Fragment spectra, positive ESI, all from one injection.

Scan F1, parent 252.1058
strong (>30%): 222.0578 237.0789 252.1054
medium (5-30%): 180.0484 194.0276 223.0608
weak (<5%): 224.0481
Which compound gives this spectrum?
Ion formula probably C13H18NO2S+. Elutes at 6.0 min.
Annotated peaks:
180.0484: C9H10NOS+ loss of C4H8O
194.0276: C9H8NO2S+ loss of C4H10
222.0578: C11H12NO2S+ loss of C2H6
252.1054: C13H18NO2S+ (precursor)

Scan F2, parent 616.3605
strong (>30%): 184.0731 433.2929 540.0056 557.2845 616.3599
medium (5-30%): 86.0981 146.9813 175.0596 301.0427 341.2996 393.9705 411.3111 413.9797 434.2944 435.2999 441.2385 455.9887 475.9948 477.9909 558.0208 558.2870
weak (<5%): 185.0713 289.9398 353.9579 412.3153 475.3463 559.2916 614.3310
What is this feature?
A weak lead: PC 21:1;O, C29H56NO9P, [M+Na]+. Elutes at 6.8 min.
Annotated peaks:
146.9813: C2H5NaO4P+
175.0596: C7H11O5+
411.3111: C24H43O5+
441.2385: C21H39NaO6P+
557.2845: C26H47NaO9P+ loss of C3H9N
616.3599: C29H56NNaO9P+ (precursor)

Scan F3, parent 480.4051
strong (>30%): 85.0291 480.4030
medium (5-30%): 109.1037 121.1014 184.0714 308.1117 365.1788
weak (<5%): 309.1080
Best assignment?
Small ions: 121.1014 C9H13+, 85.0291 C4H5O2+. Elutes at 7.7 min.

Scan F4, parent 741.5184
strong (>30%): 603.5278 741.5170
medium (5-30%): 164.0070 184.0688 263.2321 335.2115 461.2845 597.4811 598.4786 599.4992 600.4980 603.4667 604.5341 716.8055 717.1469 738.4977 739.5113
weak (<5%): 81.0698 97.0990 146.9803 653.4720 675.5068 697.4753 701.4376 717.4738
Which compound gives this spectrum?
Neutral losses: C2H8NO4P to 600.4980. Small ions: 81.0698 C6H9+. Elutes at 10.3 min.

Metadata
Source: Mus musculus
MS platform: impact
Preparation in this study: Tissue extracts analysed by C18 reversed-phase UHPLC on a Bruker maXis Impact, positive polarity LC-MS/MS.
Treatment: Candida colonization
Material: uterus
Method: C18 RP-UHPLC positive maXis Impact
